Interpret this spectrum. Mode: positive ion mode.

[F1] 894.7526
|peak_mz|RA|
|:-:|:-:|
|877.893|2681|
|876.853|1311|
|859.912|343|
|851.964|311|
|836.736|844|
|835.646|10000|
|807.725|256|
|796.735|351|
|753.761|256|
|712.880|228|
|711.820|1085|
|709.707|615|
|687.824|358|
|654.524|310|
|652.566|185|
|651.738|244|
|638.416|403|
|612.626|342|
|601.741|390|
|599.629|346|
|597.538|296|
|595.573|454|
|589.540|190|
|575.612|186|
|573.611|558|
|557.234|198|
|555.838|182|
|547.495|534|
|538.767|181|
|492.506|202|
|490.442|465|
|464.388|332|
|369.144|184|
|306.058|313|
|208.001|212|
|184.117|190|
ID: Ion formula probably C57H100NO6+. A better scan would help confirm this. RT 4091 s.

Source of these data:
Source: Homo sapiens
Acquired on: LTQ Orbitrap Velos
Preparation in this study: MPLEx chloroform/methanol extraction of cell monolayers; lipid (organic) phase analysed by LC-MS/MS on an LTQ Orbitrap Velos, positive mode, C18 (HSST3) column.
Strain: Calu-3
Material: cultured lung cells, lipid extract
Time: 36 h
Method: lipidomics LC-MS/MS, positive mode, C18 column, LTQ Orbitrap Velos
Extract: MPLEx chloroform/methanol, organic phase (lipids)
Treatment: mock infection
Dataset: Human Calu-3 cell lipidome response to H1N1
